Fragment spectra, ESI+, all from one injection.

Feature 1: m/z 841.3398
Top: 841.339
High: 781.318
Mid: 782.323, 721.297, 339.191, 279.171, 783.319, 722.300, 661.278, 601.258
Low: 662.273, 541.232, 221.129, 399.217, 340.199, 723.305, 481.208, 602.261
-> Precursor loses C2H4O2 to 781.318, C6H12O6 to 661.278. No formula scored well. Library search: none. Elutes at 342 s.

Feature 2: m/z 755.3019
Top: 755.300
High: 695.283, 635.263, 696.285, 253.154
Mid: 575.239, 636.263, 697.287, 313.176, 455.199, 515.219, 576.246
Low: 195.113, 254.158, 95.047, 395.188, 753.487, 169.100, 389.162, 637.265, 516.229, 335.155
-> Precursor loses C2H4O2 to 695.283, C6H12O6 to 575.239. No formula scored well. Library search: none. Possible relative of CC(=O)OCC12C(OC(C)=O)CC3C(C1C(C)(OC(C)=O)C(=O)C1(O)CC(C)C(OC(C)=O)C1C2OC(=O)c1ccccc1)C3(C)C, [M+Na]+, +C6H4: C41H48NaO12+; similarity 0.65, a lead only. Elutes at 332 s.

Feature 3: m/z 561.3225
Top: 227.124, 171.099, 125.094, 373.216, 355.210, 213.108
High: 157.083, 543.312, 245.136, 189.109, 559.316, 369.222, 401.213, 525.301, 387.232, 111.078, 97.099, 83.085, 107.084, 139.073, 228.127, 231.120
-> Ion formula probably C28H49O11+. Some main peaks are unassigned, so the spectrum may be mixed. Elutes at 333 s.

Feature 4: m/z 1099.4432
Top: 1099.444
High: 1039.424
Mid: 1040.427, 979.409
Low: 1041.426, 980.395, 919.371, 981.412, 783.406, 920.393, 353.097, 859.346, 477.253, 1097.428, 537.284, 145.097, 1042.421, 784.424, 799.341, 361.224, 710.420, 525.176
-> Precursor loses C2H4O2 to 1039.424, C6H12O6 to 919.371. No formula scored well. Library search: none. Elutes at 373 s.

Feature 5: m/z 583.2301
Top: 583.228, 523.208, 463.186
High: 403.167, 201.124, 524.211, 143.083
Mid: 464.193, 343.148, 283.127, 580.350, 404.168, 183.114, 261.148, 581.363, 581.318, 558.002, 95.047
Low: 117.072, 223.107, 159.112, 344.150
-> Precursor loses C2H4O2 to 523.208, C6H12O6 to 403.167. No formula scored well. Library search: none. Elutes at 307 s.

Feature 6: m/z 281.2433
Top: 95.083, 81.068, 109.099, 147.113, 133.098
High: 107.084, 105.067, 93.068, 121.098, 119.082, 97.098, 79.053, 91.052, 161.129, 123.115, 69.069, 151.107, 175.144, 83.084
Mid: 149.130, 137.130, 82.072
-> Small ions: 83.084 C6H11+, 69.069 C5H9+. No formula scored well. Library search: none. Elutes at 366 s.

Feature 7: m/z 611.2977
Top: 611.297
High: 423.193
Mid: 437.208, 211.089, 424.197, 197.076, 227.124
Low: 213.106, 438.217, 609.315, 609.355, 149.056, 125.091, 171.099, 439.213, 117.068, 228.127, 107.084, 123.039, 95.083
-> Ion formula probably C29H48NaO12+. This scan alone may not settle the call. Elutes at 339 s.

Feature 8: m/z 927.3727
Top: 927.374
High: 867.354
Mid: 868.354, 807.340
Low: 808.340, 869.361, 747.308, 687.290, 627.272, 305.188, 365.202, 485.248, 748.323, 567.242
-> Precursor loses C2H4O2 to 867.354, C6H12O6 to 747.308. No formula scored well. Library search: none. Elutes at 354 s.

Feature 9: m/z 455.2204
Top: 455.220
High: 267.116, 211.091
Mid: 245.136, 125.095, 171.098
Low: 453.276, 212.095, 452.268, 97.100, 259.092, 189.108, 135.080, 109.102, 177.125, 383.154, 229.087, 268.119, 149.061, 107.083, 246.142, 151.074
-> Ion formula probably C21H36NaO9+. This ion alone may not settle the call. Elutes at 290 s.

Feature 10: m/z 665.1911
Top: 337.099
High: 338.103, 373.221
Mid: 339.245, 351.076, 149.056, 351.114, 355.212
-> No formula scored well. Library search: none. Elutes at 367 s.

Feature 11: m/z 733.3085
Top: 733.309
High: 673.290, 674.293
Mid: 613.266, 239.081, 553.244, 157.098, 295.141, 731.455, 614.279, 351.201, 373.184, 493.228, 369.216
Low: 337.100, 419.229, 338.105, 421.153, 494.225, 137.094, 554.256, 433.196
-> Precursor loses C2H4O2 to 673.290, C6H12O6 to 553.244. No formula scored well. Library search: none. Elutes at 378 s.

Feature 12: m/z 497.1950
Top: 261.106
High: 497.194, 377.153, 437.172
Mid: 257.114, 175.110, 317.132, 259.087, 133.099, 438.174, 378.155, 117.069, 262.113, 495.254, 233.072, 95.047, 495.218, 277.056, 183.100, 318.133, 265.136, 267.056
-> Likely metal adduct ion. (p = 0.51). Elutes at 287 s.

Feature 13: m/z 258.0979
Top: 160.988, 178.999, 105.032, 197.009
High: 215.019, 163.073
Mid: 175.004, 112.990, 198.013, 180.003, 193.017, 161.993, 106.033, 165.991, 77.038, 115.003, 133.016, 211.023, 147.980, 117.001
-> Likely metal adduct ion. (p = 0.55). Elutes at 274 s.

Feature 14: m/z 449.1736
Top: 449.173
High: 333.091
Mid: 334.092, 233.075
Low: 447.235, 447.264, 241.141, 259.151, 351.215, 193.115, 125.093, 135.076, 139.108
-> Ranked ion formulas (unconfirmed): C21H31NaO7P+ 0.15. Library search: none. Elutes at 304 s.

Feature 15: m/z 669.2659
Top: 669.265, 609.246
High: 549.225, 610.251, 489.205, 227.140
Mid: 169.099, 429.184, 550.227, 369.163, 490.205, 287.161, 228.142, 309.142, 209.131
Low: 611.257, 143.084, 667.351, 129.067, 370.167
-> Precursor loses C2H4O2 to 609.246, C6H12O6 to 489.205. No formula scored well. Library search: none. Elutes at 319 s.

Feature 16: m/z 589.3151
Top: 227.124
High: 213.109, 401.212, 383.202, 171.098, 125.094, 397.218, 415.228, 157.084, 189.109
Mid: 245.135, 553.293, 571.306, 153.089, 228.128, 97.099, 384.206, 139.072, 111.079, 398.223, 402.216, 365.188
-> Precursor loses H2O to 571.306, 2 H2O to 553.293. No formula scored well. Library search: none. Elutes at 339 s.

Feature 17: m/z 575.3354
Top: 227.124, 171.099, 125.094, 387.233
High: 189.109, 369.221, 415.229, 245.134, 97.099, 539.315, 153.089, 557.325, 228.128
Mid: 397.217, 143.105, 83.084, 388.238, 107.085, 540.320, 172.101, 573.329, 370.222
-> Precursor loses H2O to 557.325, 2 H2O to 539.315. Small ions: 97.099 C7H13+, 83.084 C6H11+. No formula scored well. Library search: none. Elutes at 345 s.

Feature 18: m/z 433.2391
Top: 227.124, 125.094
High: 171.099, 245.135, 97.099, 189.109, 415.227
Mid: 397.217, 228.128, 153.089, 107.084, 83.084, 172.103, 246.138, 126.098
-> Ion formula probably C21H37O9+. This scan alone may not settle the call. Some main peaks are unassigned, so the spectrum may be mixed. Elutes at 293 s.

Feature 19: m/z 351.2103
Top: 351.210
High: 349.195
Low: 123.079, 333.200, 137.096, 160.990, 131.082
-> Precursor loses H2O to 333.200. Ranked ion formulas (unconfirmed): C22H27N2O2+ 0.19. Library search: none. Elutes at 298 s.

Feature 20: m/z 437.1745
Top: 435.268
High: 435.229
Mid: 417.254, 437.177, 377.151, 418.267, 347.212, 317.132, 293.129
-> Ion formula probably C20H30NaO9+. This scan alone may not settle the call. Some main peaks are unassigned, so the spectrum may be mixed. Elutes at 285 s.

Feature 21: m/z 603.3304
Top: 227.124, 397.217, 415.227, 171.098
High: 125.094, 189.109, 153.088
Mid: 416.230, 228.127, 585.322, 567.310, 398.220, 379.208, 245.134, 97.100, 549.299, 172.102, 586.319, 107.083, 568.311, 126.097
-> Precursor loses H2O to 585.322, 2 H2O to 567.310. Small ions: 97.100 C7H13+. No formula scored well. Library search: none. Elutes at 350 s.

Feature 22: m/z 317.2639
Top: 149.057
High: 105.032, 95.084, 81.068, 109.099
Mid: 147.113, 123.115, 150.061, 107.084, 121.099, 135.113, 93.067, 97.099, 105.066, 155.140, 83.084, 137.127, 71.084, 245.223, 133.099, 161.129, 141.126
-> Small ions: 83.084 C6H11+, 71.084 C5H11+. No formula scored well. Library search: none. Elutes at 375 s.

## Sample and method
Acquired on: maXis
Study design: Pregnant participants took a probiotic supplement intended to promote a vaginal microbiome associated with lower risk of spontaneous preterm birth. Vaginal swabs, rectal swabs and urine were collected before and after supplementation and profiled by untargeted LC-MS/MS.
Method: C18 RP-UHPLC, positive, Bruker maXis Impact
Run type: blank
Data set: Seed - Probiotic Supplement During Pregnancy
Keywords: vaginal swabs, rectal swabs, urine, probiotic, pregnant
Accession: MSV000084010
